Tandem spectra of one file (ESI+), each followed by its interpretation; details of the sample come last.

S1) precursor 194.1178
{58.0660, 172} = C3H8N+;
{107.0496, 29} = C7H7O+ loss of C4H9NO;
{135.0443, 581} = C8H7O2+ loss of C3H9N;
{136.0478, 31};
{194.1178, 999} = C11H16NO2+ precursor
Assignment: Composition C11H16NO2+; not identified further. This scan alone may not settle the call. (p = 0.97). It comes off at 278 s.
Structure candidates, most likely first: 0.32 (3-carboxyphenyl)methyl-trimethylazanium, C[N+](C)(C)Cc1cccc(C(=O)O)c1 as [M]+; 0.19 (4-carboxyphenyl)methyl-trimethylazanium, C[N+](C)(C)Cc1ccc(C(=O)O)cc1 as [M]+; 0.04 1,3-Benzodioxolylbutanamine, CCC(N)Cc1ccc2c(c1)OCO2 as [M+H]+; 0.45 other

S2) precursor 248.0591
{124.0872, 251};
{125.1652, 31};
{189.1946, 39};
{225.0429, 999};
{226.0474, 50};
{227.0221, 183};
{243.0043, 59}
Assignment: Likely siloxane background ion. (p = 0.95). It comes off at 280 s.

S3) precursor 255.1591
{57.0707, 84} = C4H9+;
{109.1017, 137} = C8H13+;
{139.0758, 131} = C8H11O2+;
{149.1323, 114} = C11H17+;
{151.1483, 89} = C11H19+;
{167.1434, 101} = C11H19O+ loss of C3H4O3;
{195.1380, 999} = C12H19O2+ loss of C2H4O2;
{232.9286, 90};
{250.9387, 81};
{255.1590, 94} = C14H23O4+ precursor
Assignment: Likely formula C14H22O4 ([M+H]+, ion C14H23O4+). (p = 0.90). It comes off at 286 s.

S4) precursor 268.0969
{184.1121, 46} = C13H14N+ loss of C3O3;
{212.1071, 171} = C14H14NO+ loss of C2O2;
{213.8473, 33};
{228.7645, 42};
{268.0969, 999} = C16H14NO3+ precursor
Assignment: Composition C16H14NO3+; not identified further. (p = 0.97). It comes off at 290 s.
Structure candidates for C16H15NO4 [M+H-H2O]+, most likely first: 0.30 Coumarin 343, O=C(O)c1cc2cc3c4c(c2oc1=O)CCCN4CCC3; 0.70 other

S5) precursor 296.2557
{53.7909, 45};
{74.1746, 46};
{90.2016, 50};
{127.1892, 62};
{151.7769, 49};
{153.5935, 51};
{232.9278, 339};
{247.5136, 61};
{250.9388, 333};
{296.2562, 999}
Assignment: Composition C16H35NNaO2+; not identified further. Another ion of the same compound would help confirm this. It comes off at 297 s.

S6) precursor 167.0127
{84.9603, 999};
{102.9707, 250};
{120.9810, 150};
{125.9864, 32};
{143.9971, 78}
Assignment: Likely inorganic or metal-containing ion. (p = 0.80). It comes off at 298 s.

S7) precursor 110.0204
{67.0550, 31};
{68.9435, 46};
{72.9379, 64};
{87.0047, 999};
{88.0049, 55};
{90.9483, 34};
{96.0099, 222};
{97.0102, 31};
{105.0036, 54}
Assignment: Likely magnesium adduct ion: MgC2H4N3O+. (p = 0.92). It comes off at 299 s.

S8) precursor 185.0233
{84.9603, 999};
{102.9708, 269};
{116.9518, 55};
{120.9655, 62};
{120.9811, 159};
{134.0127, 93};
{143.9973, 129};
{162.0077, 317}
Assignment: Likely calcium adduct ion: CaC5H9N2O3+. (p = 0.93). It comes off at 300 s.

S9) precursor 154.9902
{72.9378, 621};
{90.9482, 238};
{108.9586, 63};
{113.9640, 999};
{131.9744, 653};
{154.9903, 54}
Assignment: Likely inorganic or metal-containing ion. (p = 0.80). It comes off at 301 s.

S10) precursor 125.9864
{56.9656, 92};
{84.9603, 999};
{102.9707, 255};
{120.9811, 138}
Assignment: Likely calcium adduct ion: CaC3H4NO2+. (p = 0.65). It comes off at 308 s.

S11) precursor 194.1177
{58.0659, 187} = C3H8N+;
{107.0497, 25} = C7H7O+ loss of C4H9NO;
{135.0442, 579} = C8H7O2+ loss of C3H9N;
{136.0475, 27};
{194.1176, 999} = C11H16NO2+ precursor
Assignment: [M]+ of C11H16NO2; best candidate, uncertain: (4-carboxyphenyl)methyl-trimethylazanium, C[N+](C)(C)Cc1ccc(C(=O)O)cc1. (p = 0.58). It comes off at 308 s.
Structure candidates for C11H16NO2 [M]+, most likely first: 0.58 (4-carboxyphenyl)methyl-trimethylazanium, C[N+](C)(C)Cc1ccc(C(=O)O)cc1; 0.06 (3-carboxyphenyl)methyl-trimethylazanium, C[N+](C)(C)Cc1cccc(C(=O)O)c1; 0.36 other

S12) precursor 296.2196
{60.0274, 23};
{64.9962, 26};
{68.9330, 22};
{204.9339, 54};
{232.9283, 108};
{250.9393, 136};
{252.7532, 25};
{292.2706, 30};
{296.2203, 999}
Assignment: Tentative composition C15H31NNaO3+. Another ion of the same compound would help confirm this. It comes off at 317 s.

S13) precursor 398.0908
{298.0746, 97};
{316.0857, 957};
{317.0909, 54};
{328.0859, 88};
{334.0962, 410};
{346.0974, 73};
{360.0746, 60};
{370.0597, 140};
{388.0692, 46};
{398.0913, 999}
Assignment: Ranked ion formulas (unconfirmed): C17H20NO8S+, score 0.61. If C17H20NO8S+: fragments: 370.0597 C15H16NO8S+, 360.0746 C14H18NO8S+, 328.0859 C14H18NO6S+, 316.0857 C13H18NO6S+, 298.0746 C13H16NO5S+. Losses from the precursor: C2H4 to 370.0597. It comes off at 318 s.

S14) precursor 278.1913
{80.9485, 156};
{91.0548, 341} = C7H7+;
{105.0704, 305} = C8H9+;
{117.0703, 237} = C9H9+;
{191.0860, 163} = C15H11+ loss of C5H13N;
{205.1010, 89} = C16H13+ loss of C4H11N;
{218.1098, 65} = C17H14+•;
{233.1321, 439};
{240.0237, 58};
{278.1902, 999} = C20H24N+ precursor
Assignment: Composition C20H24N+; not identified further. Class: Dibenzocycloheptenes. (p = 1.00). It comes off at 325 s.

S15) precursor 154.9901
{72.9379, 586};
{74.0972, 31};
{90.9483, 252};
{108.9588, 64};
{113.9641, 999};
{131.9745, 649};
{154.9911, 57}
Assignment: Likely inorganic or metal-containing ion. (p = 0.80). It comes off at 331 s.

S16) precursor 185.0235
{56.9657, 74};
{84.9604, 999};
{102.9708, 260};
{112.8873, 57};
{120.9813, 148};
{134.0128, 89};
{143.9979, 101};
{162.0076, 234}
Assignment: Likely calcium adduct ion: CaC5H9N2O3+. (p = 0.93). It comes off at 332 s.

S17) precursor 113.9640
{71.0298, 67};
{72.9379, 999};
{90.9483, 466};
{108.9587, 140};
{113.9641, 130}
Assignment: Likely iron adduct ion: FeC2H4NO+. (p = 0.97). It comes off at 333 s.

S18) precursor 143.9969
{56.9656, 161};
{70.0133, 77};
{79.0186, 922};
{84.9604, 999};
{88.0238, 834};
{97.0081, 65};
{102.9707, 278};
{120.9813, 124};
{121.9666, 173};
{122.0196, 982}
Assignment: Fragments with one fitting formula: 79.0186 C5H3O+. It comes off at 334 s.

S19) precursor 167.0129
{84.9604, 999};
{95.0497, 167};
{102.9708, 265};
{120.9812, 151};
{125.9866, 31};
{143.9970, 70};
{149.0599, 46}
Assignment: Likely inorganic or metal-containing ion. (p = 0.80). It comes off at 336 s.

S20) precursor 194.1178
{58.0660, 187} = C3H8N+;
{95.0498, 71} = C6H7O+ loss of C5H9NO;
{107.0495, 33} = C7H7O+ loss of C4H9NO;
{111.9688, 23};
{135.0443, 628} = C8H7O2+ loss of C3H9N;
{136.0480, 31};
{149.0594, 19};
{167.0710, 75};
{194.1178, 999} = C11H16NO2+ precursor
Assignment: [M]+ of C11H16NO2; best candidate, uncertain: (4-carboxyphenyl)methyl-trimethylazanium, C[N+](C)(C)Cc1ccc(C(=O)O)cc1. (p = 0.57). It comes off at 338 s.
Structure candidates for C11H16NO2 [M]+, most likely first: 0.57 (4-carboxyphenyl)methyl-trimethylazanium, C[N+](C)(C)Cc1ccc(C(=O)O)cc1; 0.06 (3-carboxyphenyl)methyl-trimethylazanium, C[N+](C)(C)Cc1cccc(C(=O)O)c1; 0.37 other

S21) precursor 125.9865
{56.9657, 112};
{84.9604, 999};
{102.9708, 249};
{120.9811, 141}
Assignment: Likely calcium adduct ion: CaC3H4NO2+. (p = 0.65). It comes off at 339 s.

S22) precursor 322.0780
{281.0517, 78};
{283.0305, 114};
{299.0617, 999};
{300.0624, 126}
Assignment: Likely siloxane background ion. (p = 0.95). It comes off at 351 s.

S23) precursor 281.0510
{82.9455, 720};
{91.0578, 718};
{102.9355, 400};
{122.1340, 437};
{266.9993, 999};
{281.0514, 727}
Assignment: Likely siloxane background ion. This scan alone may not settle the call. (p = 0.93). It comes off at 352 s.

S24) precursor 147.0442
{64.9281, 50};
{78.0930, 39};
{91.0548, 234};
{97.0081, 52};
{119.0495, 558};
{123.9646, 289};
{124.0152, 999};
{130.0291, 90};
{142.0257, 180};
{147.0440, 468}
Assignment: Composition C9H7O2+; not identified further. Much of the strong signal is not assigned to this ion. It comes off at 356 s.

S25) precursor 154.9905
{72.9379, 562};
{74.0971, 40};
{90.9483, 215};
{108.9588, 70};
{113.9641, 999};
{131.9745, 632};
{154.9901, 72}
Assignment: Likely inorganic or metal-containing ion. (p = 0.80). It comes off at 361 s.

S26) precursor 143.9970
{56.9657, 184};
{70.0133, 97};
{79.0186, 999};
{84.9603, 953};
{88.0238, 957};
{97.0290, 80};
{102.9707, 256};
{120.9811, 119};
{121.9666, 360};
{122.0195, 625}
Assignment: Fragments with one fitting formula: 97.0290 C5H5O2+, 79.0186 C5H3O+. It comes off at 365 s.

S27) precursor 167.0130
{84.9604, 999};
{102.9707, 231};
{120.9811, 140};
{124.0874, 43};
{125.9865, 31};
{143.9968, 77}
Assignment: Likely inorganic or metal-containing ion. (p = 0.80). It comes off at 367 s.

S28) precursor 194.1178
{58.0660, 165} = C3H8N+;
{95.0495, 26} = C6H7O+ loss of C5H9NO;
{135.0442, 568} = C8H7O2+ loss of C3H9N;
{136.0476, 20};
{138.0658, 20};
{149.0607, 21};
{167.0708, 21};
{194.1177, 999} = C11H16NO2+ precursor
Assignment: Tentative composition C11H16NO2+. (p = 0.66). It comes off at 369 s.
Structure candidates for C11H16NO2 [M]+, most likely first: 0.47 (3-carboxyphenyl)methyl-trimethylazanium, C[N+](C)(C)Cc1cccc(C(=O)O)c1; 0.05 (4-carboxyphenyl)methyl-trimethylazanium, C[N+](C)(C)Cc1ccc(C(=O)O)cc1; 0.48 other

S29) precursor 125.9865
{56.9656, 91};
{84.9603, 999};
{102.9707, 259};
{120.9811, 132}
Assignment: Likely calcium adduct ion: CaC3H4NO2+. (p = 0.65). It comes off at 370 s.

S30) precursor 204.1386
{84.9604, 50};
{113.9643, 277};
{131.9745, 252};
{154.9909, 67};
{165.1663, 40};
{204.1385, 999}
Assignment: Tentative composition C13H18NO+. Another ion of the same compound would help confirm this. It comes off at 371 s.

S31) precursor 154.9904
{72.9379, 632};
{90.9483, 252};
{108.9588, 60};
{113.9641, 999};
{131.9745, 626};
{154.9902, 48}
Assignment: Likely inorganic or metal-containing ion. (p = 0.80). It comes off at 391 s.

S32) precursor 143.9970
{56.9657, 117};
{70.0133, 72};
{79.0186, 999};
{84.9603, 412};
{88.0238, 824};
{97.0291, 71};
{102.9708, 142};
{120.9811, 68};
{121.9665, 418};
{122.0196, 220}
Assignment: Fragments with one fitting formula: 97.0291 C5H5O2+, 79.0186 C5H3O+. It comes off at 395 s.

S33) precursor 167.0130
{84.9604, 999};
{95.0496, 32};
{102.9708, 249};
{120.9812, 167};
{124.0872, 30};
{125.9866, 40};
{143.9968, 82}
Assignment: Likely inorganic or metal-containing ion. (p = 0.80). It comes off at 397 s.

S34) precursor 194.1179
{58.0660, 136} = C3H8N+;
{64.9781, 18};
{107.0495, 19};
{111.9686, 25};
{129.9795, 21};
{135.0443, 555} = C8H7O2+ loss of C3H9N;
{136.0480, 27};
{138.0663, 27};
{152.1690, 17};
{194.1178, 999} = C11H16NO2+ precursor
Assignment: [M]+ of C11H16NO2; best candidate, uncertain: (4-carboxyphenyl)methyl-trimethylazanium, C[N+](C)(C)Cc1ccc(C(=O)O)cc1. (p = 0.57). It comes off at 399 s.
Structure candidates for C11H16NO2 [M]+, most likely first: 0.57 (4-carboxyphenyl)methyl-trimethylazanium, C[N+](C)(C)Cc1ccc(C(=O)O)cc1; 0.06 (3-carboxyphenyl)methyl-trimethylazanium, C[N+](C)(C)Cc1cccc(C(=O)O)c1; 0.37 other

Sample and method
Acquired on: Q Exactive
Sample: run type: standard; material: standard mix of sulfamethazine, sulfamethizole, sulfachloropyridazine, amitriptyline, coumarin 314; method: C18 reverse phase, positive mode, Q Exactive
Project: ONR Primary - Stool and Plasma
Accession: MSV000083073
